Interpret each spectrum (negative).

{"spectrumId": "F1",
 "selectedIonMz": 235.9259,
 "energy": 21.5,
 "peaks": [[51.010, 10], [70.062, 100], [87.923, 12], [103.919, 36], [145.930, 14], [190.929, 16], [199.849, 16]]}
Reads as inorganic or metal-containing ion. This scan alone may not settle the call. RT 0.2 min.

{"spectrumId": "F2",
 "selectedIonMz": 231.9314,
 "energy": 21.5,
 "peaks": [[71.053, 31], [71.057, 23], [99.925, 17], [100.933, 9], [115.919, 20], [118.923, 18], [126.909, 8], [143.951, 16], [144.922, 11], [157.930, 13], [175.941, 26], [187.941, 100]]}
Reads as inorganic or metal-containing ion. RT 0.2 min.

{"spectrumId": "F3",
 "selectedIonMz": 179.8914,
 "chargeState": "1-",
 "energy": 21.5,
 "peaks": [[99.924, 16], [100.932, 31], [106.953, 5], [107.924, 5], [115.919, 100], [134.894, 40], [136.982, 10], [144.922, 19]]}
Reads as inorganic or metal-containing ion. RT 0.2 min.

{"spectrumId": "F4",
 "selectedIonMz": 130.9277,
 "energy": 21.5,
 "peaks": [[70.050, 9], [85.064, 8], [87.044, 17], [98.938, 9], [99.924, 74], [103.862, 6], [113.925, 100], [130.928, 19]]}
Reads as inorganic or metal-containing ion. RT 0.2 min.

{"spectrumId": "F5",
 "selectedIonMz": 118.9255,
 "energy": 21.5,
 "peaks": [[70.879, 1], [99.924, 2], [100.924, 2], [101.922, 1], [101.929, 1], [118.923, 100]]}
Reads as inorganic or metal-containing ion. RT 0.2 min.

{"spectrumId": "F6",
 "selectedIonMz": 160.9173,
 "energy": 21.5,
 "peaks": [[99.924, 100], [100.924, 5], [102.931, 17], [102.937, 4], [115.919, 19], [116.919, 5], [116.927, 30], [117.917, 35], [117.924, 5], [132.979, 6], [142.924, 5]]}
Reads as inorganic or metal-containing ion. RT 0.2 min.

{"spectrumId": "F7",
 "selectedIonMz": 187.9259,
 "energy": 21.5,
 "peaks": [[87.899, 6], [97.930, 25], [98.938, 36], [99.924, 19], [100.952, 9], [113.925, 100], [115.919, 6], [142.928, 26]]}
Reads as inorganic or metal-containing ion. RT 0.3 min.

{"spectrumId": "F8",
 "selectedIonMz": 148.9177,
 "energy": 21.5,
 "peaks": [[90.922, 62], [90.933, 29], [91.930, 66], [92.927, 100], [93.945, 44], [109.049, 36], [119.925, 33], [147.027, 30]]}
Reads as inorganic or metal-containing ion. RT 0.3 min.

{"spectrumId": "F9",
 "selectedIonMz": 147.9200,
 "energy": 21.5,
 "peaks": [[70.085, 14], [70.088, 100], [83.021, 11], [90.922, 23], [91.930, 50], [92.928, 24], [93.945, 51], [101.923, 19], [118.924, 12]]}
Reads as inorganic or metal-containing ion. RT 0.3 min.

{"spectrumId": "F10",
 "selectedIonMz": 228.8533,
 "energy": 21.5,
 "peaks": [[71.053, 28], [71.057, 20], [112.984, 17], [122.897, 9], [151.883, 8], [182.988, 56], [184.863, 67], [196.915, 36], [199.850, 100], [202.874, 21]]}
Reads as inorganic or metal-containing ion. The spectrum may be mixed. RT 0.3 min.

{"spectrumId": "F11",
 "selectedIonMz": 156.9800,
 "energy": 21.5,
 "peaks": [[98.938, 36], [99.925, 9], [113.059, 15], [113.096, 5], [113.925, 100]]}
Reads as inorganic or metal-containing ion. RT 0.3 min.

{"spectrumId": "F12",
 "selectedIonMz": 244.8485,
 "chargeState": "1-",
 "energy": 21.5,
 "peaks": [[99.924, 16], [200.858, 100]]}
Reads as inorganic or metal-containing ion. This scan alone may not settle the call. RT 0.3 min.

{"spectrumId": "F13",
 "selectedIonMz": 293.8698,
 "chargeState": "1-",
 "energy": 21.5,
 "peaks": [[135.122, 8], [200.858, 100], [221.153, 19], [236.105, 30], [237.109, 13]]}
Reads as inorganic or metal-containing ion. RT 0.3 min.

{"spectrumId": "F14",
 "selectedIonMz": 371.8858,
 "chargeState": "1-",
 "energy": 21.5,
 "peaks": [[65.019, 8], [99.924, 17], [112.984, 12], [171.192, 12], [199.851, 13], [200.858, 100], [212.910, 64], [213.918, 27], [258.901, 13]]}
Reads as inorganic or metal-containing ion. RT 0.3 min.

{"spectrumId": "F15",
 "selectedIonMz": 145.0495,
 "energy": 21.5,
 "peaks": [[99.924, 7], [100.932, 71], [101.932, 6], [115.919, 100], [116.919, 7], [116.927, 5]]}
Reads as inorganic or metal-containing ion. The spectrum may be mixed. RT 0.3 min.

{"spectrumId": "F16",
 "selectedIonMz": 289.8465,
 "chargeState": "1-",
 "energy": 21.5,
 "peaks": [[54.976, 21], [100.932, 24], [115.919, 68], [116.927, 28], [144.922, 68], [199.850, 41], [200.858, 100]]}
Reads as inorganic or metal-containing ion. RT 0.3 min.

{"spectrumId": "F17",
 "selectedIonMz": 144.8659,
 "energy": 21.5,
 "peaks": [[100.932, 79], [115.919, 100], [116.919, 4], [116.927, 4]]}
Reads as inorganic or metal-containing ion. The spectrum may be mixed. RT 0.3 min.

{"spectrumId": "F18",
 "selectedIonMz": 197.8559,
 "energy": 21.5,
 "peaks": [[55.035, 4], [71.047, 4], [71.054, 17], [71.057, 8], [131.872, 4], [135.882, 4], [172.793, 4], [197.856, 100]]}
Reads as inorganic or metal-containing ion. This scan alone may not settle the call. RT 0.3 min.

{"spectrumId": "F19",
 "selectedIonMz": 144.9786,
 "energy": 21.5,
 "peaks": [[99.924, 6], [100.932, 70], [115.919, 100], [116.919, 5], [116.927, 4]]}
Reads as inorganic or metal-containing ion. The spectrum may be mixed. RT 0.3 min.

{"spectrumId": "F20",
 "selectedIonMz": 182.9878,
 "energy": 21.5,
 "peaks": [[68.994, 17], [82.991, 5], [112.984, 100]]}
Reads as inorganic or metal-containing ion. This scan alone may not settle the call. RT 0.3 min.

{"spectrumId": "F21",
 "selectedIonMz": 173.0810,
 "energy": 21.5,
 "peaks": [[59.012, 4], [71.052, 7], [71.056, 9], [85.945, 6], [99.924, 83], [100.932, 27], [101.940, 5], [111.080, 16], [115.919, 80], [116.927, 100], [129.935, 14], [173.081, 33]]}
Reads as inorganic or metal-containing ion. RT 0.3 min.

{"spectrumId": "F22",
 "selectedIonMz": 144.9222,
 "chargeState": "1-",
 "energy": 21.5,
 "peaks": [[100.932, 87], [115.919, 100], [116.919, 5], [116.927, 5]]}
Reads as inorganic or metal-containing ion. RT 0.4 min.

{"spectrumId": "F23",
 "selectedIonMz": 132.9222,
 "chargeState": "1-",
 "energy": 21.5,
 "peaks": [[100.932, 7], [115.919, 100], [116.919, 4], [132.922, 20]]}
Reads as inorganic or metal-containing ion. This scan alone may not settle the call. RT 0.4 min.

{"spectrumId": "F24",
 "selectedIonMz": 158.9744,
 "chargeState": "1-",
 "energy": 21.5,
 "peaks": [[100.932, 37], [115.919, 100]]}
Reads as inorganic or metal-containing ion. RT 0.4 min.

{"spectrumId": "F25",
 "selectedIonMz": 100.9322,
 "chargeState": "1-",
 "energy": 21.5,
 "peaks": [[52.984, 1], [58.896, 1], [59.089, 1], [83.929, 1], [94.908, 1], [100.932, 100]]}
Reads as inorganic or metal-containing ion. RT 0.4 min.

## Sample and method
Species: Solanum lycopersicum
Instrument: Thermo Q Exactive Plus Orbitrap
Study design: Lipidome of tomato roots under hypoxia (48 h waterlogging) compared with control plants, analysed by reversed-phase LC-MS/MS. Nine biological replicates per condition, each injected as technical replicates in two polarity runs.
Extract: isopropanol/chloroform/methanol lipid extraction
Treatment: control (no waterlogging)
Method: C30 reversed phase, negative mode
Strain: Moneymaker
Material: roots
Study: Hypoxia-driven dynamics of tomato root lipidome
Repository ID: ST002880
